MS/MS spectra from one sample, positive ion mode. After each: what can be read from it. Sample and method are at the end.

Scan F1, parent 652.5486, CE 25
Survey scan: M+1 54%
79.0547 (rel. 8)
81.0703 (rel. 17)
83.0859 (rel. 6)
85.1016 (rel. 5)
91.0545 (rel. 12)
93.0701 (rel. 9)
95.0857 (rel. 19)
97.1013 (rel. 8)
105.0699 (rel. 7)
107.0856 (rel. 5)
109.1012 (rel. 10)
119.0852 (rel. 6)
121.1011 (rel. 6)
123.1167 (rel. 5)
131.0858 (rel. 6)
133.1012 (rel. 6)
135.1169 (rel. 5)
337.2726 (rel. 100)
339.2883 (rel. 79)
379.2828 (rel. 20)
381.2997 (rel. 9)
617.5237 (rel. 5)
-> Best ion formula, uncertain: C39H74NO6+. Elutes at 9.3 min.
Peaks:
  m/z 79.0547 C6H7+
  m/z 81.0703 C6H9+
  m/z 83.0859 C6H11+
  m/z 85.1016 C6H13+
  m/z 91.0545 C7H7+
  m/z 93.0701 C7H9+
  m/z 95.0857 C7H11+
  m/z 97.1013 C7H13+
  m/z 105.0699 C8H9+
  m/z 107.0856 C8H11+
  m/z 109.1012 C8H13+
  m/z 119.0852 C9H11+
  m/z 121.1011 C9H13+
  m/z 123.1167 C9H15+
  m/z 131.0858 C10H11+
  m/z 133.1012 C10H13+
  m/z 135.1169 C10H15+
  m/z 337.2726 C21H37O3+
  m/z 339.2883 C21H39O3+
  m/z 381.2997 C23H41O4+

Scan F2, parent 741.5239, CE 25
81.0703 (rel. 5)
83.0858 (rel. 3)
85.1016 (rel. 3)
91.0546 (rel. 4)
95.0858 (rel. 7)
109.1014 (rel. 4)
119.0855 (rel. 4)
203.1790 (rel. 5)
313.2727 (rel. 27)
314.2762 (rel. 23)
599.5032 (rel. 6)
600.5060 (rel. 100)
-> Composition C41H75NO8P+; not identified further. The selected precursor is its M+1 isotope peak. Confidence 0.97. Elutes at 9.3 min.

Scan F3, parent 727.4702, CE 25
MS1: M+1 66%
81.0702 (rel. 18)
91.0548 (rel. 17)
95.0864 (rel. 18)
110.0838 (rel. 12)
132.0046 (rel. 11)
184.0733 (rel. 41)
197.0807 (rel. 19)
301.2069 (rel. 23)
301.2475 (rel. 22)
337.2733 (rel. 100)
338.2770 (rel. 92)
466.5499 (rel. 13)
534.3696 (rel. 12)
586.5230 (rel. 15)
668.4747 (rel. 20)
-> Low-mass fragments fit 95.0864 C7H11+, 91.0548 C7H7+, 81.0702 C6H9+. Commonly read as 91.0548 (benzyl or tropylium), though other structures fit. Formula: undetermined. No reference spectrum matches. Elutes at 9.3 min.

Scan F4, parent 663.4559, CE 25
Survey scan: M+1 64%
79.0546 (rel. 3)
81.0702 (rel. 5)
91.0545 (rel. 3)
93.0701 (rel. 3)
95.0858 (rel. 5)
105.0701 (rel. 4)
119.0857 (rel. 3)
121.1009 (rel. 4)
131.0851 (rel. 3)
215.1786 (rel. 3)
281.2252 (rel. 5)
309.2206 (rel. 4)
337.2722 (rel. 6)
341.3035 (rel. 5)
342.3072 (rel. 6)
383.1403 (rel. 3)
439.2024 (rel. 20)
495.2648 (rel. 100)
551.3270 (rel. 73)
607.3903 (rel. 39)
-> Tentatively Tris(2,4-di-tert-butylphenyl)phosphate, CC(C)(C)c1ccc(OP(=O)(Oc2ccc(C(C)(C)C)cc2C(C)(C)C)Oc2ccc(C(C)(C)C)cc2C(C)(C)C)c(C(C)(C)C)c1 (C42H63O4P, [M+H]+). Likely class: Organic phosphoric acids and derivatives. Confidence 0.52. Elutes at 9.3 min.
Ranked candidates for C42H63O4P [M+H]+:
  Tris(2,4-di-tert-butylphenyl)phosphate, CC(C)(C)c1ccc(OP(=O)(Oc2ccc(C(C)(C)C)cc2C(C)(C)C)Oc2ccc(C(C)(C)C)cc2C(C)(C)C)c(C(C)(C)C)c1, p=0.52
  tris(3,5-ditert-butylphenyl) phosphate, CC(C)(C)c1cc(OP(=O)(Oc2cc(C(C)(C)C)cc(C(C)(C)C)c2)Oc2cc(C(C)(C)C)cc(C(C)(C)C)c2)cc(C(C)(C)C)c1, p=0.04
  other, p=0.44
Peaks:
  m/z 81.0702 C6H9+
  m/z 95.0858 C7H11+
  m/z 105.0701 C8H9+
  m/z 281.2252 C14H34O3P+
  m/z 439.2024 C26H32O4P+
  m/z 495.2648 C30H40O4P+ (loss of C12H24)
  m/z 551.3270 C34H48O4P+ (loss of C8H16)
  m/z 607.3903 C38H56O4P+ (loss of C4H8)

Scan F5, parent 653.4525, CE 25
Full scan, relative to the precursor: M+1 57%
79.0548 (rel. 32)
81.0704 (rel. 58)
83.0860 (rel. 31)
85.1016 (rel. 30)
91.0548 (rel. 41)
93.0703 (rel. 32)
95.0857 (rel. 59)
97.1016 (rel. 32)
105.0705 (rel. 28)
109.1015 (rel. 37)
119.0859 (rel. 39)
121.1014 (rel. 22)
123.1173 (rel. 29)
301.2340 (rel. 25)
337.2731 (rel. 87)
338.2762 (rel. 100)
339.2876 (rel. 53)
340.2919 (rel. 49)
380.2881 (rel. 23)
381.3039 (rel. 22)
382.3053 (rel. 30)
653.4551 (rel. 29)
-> Composition C39H66KO5+; not identified further. Likely class: Glycerolipids. Another ion of the same compound would help confirm this. Confidence 0.98. Elutes at 9.4 min.
Peaks:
  m/z 79.0548 C6H7+
  m/z 81.0704 C6H9+
  m/z 83.0860 C6H11+
  m/z 85.1016 C6H13+
  m/z 91.0548 C7H7+
  m/z 93.0703 C7H9+
  m/z 95.0857 C7H11+
  m/z 97.1016 C7H13+
  m/z 105.0705 C8H9+
  m/z 109.1015 C8H13+
  m/z 119.0859 C9H11+
  m/z 121.1014 C9H13+
  m/z 123.1173 C9H15+
  m/z 337.2731 C21H37O3+
  m/z 653.4551 precursor

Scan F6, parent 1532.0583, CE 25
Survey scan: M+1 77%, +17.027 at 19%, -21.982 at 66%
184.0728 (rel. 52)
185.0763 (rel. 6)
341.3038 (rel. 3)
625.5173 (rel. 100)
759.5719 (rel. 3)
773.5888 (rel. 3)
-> Best ion formula, uncertain: C86H153N2O16P2+. Another ion of the same compound would help confirm this. Much of the strong signal is not assigned to this ion. Elutes at 9.4 min.

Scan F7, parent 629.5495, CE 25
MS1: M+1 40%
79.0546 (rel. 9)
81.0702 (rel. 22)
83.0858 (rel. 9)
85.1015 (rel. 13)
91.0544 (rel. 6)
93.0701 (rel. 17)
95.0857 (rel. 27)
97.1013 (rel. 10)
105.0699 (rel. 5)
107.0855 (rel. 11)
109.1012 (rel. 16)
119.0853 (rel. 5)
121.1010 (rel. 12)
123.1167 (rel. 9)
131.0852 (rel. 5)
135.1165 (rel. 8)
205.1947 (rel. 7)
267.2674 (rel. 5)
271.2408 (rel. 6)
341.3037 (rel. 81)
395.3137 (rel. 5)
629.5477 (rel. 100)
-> Best ion formula, uncertain: C41H73O4+. Confidence 0.74. Elutes at 9.4 min.
Peaks:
  m/z 79.0546 C6H7+
  m/z 81.0702 C6H9+
  m/z 83.0858 C6H11+
  m/z 85.1015 C6H13+
  m/z 91.0544 C7H7+
  m/z 93.0701 C7H9+
  m/z 95.0857 C7H11+
  m/z 97.1013 C7H13+
  m/z 105.0699 C8H9+
  m/z 107.0855 C8H11+
  m/z 109.1012 C8H13+
  m/z 119.0853 C9H11+
  m/z 121.1010 C9H13+
  m/z 123.1167 C9H15+
  m/z 131.0852 C10H11+
  m/z 135.1165 C10H15+
  m/z 205.1947 C15H25+
  m/z 629.5477 precursor

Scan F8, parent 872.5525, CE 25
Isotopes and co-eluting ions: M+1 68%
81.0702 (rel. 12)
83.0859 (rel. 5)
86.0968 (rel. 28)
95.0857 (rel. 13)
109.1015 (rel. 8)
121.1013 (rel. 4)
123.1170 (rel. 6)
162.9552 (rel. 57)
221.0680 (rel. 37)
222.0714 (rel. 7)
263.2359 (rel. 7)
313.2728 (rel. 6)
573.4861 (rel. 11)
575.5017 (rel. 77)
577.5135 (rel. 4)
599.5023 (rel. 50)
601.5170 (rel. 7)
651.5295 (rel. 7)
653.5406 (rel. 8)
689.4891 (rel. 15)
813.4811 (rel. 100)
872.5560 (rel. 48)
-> Likely the lipid PC 40:6 (C48H84NO8P, [M+K]+). Another ion of the same compound would help confirm this. Confidence 0.88. Elutes at 9.5 min.
Peaks:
  m/z 81.0702 C6H9+
  m/z 83.0859 C6H11+
  m/z 86.0968 C5H12N+
  m/z 95.0857 C7H11+
  m/z 109.1015 C8H13+
  m/z 123.1170 C9H15+
  m/z 162.9552 C2H5KO4P+
  m/z 221.0680 C11H11NO4+•
  m/z 313.2728 C19H37O3+
  m/z 573.4861 C37H65O4+
  m/z 575.5017 C37H67O4+
  m/z 599.5023 C39H67O4+
  m/z 813.4811 C45H75KO8P+ (loss of C3H9N)
  m/z 872.5560 precursor

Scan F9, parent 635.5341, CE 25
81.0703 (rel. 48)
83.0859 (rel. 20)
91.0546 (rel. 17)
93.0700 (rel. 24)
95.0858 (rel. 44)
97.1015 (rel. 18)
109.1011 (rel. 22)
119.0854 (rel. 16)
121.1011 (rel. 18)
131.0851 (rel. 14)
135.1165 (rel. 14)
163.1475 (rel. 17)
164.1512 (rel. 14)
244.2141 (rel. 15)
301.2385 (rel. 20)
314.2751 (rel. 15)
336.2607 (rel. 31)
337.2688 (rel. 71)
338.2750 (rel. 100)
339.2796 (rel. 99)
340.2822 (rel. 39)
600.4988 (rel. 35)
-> Best ion formula, uncertain: C38H71N2O5+. Confidence 0.54. Elutes at 9.5 min.
Peaks:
  m/z 81.0703 C6H9+
  m/z 83.0859 C6H11+
  m/z 91.0546 C7H7+
  m/z 93.0700 C7H9+
  m/z 95.0858 C7H11+
  m/z 97.1015 C7H13+
  m/z 109.1011 C8H13+
  m/z 119.0854 C9H11+
  m/z 121.1011 C9H13+
  m/z 131.0851 C10H11+
  m/z 135.1165 C10H15+
  m/z 163.1475 C12H19+
  m/z 301.2385 C17H33O4+
  m/z 337.2688 C16H37N2O5+
  m/z 339.2796 C23H35N2+
  m/z 600.4988 C38H66NO4+ (loss of H2O + NH3)

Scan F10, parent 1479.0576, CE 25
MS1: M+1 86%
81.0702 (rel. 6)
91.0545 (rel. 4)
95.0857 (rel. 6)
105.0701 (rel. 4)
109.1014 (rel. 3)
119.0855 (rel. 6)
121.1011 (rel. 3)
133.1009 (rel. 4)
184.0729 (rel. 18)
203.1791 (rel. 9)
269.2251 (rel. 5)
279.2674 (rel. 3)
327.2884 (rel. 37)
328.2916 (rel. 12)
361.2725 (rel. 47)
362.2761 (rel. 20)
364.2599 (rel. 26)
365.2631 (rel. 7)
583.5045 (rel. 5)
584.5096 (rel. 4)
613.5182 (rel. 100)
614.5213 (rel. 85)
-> Low-mass fragments fit 119.0855 C9H11+, 95.0857 C7H11+, 81.0702 C6H9+. Formula: undetermined. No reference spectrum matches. Elutes at 9.5 min.

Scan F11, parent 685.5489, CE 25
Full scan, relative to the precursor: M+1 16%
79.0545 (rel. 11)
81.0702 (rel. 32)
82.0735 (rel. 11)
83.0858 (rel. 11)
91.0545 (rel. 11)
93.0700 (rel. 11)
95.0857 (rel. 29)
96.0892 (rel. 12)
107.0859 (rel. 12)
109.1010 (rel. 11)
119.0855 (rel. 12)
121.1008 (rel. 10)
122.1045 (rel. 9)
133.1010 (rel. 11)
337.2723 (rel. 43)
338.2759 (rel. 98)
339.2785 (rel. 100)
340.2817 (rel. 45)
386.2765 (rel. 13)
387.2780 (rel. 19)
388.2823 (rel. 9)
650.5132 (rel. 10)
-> Losses from the precursor: H2O + NH3 to 650.5132. Low-mass fragments fit 133.1010 C10H13+, 121.1008 C9H13+, 119.0855 C9H11+, 109.1010 C8H13+, 107.0859 C8H11+, 95.0857 C7H11+, 93.0700 C7H9+, 91.0545 C7H7+, 83.0858 C6H11+, 81.0702 C6H9+, 79.0545 C6H7+. Formula: undetermined. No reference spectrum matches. Elutes at 9.6 min.

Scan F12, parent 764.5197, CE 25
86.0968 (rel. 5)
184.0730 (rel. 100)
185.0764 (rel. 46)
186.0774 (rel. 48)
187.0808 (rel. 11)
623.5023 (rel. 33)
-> Composition C43H75NO8P+; not identified further. The spectrum may be mixed. Elutes at 9.7 min.

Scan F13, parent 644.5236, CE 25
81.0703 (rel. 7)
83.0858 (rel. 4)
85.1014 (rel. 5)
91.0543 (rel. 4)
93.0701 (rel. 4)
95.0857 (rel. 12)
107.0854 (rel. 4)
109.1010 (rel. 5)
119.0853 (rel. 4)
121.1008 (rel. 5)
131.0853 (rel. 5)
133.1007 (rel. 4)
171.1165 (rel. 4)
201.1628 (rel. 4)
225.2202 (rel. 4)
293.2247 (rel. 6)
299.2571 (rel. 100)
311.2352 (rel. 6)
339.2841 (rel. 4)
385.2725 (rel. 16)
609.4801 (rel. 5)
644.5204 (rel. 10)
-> Composition C40H70NO5+; not identified further. Elutes at 9.9 min.

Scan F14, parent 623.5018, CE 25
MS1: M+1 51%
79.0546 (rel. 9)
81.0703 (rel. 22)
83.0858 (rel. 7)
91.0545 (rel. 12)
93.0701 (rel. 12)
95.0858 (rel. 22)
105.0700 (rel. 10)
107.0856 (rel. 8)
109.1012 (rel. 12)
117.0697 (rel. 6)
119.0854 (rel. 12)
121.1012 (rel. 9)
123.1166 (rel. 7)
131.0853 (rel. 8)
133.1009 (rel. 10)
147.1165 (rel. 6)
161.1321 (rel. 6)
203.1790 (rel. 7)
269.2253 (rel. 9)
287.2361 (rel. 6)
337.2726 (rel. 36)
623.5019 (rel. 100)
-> Composition C41H67O4+; not identified further. Likely class: Glycerolipids. Confidence 0.93. Elutes at 9.9 min.
Peaks:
  m/z 79.0546 C6H7+
  m/z 81.0703 C6H9+
  m/z 83.0858 C6H11+
  m/z 91.0545 C7H7+
  m/z 93.0701 C7H9+
  m/z 95.0858 C7H11+
  m/z 105.0700 C8H9+
  m/z 107.0856 C8H11+
  m/z 109.1012 C8H13+
  m/z 117.0697 C9H9+
  m/z 119.0854 C9H11+
  m/z 121.1012 C9H13+
  m/z 123.1166 C9H15+
  m/z 131.0853 C10H11+
  m/z 133.1009 C10H13+
  m/z 147.1165 C11H15+
  m/z 161.1321 C12H17+
  m/z 203.1790 C15H23+
  m/z 287.2361 C20H31O+
  m/z 623.5019 precursor

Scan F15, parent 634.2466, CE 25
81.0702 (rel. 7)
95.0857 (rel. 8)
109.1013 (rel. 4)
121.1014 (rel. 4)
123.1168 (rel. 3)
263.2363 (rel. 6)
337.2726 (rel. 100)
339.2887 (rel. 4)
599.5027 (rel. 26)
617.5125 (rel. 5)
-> Low-mass fragments fit 95.0857 C7H11+, 81.0702 C6H9+. Formula: undetermined. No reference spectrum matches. The spectrum may be mixed. Elutes at 10.2 min.

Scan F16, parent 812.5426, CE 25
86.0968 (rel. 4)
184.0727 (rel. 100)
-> Likely the lipid PC 36:5;O2 (C44H78NO10P, [M+H]+). Confidence 0.72. The spectrum may be mixed. Elutes at 10.2 min.
Peaks:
  m/z 184.0727 C5H15NO4P+

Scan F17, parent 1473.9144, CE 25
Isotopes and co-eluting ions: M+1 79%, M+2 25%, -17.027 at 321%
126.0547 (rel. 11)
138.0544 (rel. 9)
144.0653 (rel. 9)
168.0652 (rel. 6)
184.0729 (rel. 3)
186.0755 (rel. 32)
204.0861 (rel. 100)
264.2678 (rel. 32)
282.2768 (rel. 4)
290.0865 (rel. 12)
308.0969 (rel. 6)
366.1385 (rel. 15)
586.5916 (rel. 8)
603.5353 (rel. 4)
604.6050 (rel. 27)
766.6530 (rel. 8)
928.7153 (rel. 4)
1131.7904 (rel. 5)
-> Best ion formula, uncertain: C71H133N4O27+. Confidence 0.57. Elutes at 10.3 min.
Peaks:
  m/z 126.0547 C6H8NO2+
  m/z 138.0544 C7H8NO2+
  m/z 144.0653 C6H10NO3+
  m/z 168.0652 C8H10NO3+
  m/z 186.0755 C8H12NO4+
  m/z 204.0861 C8H14NO5+
  m/z 264.2678 C18H34N+
  m/z 290.0865 C11H16NO8+

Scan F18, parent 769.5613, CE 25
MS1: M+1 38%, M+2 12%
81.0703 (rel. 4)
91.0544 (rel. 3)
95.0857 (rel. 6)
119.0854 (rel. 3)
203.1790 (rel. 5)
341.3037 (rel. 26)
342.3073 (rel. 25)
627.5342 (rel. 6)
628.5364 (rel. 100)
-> A weak lead: SM 36:1;O2, C41H83N2O6P, [M+K]+. Another ion of the same compound would help confirm this. Confidence 0.63. Elutes at 10.4 min.
Peaks:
  m/z 81.0703 C6H9+
  m/z 95.0857 C7H11+
  m/z 203.1790 C15H23+

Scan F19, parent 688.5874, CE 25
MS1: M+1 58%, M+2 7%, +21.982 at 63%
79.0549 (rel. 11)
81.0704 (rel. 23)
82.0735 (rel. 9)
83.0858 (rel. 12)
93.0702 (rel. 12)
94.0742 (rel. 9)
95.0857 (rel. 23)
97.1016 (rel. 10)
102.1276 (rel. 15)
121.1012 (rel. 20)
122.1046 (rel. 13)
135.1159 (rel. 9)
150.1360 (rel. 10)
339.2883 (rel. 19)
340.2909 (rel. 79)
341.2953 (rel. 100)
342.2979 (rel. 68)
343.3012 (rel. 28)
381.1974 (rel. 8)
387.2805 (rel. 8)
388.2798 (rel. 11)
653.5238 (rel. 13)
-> Low-mass fragments fit 121.1012 C9H13+, 102.1276 C6H16N+, 97.1016 C7H13+, 95.0857 C7H11+, 93.0702 C7H9+, 83.0858 C6H11+, 81.0704 C6H9+, 79.0549 C6H7+. Formula: undetermined. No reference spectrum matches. Elutes at 10.5 min.

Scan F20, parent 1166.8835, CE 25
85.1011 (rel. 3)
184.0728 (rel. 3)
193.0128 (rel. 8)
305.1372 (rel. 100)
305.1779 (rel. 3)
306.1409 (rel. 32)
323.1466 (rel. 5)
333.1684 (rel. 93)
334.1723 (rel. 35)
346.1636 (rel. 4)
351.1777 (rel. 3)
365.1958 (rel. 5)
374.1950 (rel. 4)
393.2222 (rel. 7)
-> Best ion formula, uncertain: C70H120NO12+. Another ion of the same compound would help confirm this. Elutes at 10.7 min.

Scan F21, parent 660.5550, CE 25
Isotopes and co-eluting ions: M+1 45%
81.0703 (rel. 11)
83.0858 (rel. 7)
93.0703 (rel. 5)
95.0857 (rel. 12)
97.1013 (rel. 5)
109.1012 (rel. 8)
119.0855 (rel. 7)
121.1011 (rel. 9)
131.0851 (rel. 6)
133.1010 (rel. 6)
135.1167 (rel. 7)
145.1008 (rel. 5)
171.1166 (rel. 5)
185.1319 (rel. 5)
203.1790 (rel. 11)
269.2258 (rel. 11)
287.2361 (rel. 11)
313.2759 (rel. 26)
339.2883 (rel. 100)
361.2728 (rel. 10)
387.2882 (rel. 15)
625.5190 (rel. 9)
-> Composition C41H74NO5+; not identified further. Elutes at 10.8 min.

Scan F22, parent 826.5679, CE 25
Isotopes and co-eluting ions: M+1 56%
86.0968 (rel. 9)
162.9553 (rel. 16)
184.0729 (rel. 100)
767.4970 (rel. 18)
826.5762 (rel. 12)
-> Losses from the precursor: C3H9N to 767.4970. Low-mass fragments fit 86.0968 C5H12N+. Formula: undetermined. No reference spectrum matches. Elutes at 10.9 min.

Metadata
Sample origin: Mus musculus
Acquired on: Thermo Q Exactive Plus Orbitrap
This injection: material: liver; method: positive mode, reversed phase C18; treatment: 24 h fasting, no NAC; genotype: wild type; chromatography: Reversed phase; ACQUITY UPLC CSH C18 (100 x 2.1mm,1.7um)
Data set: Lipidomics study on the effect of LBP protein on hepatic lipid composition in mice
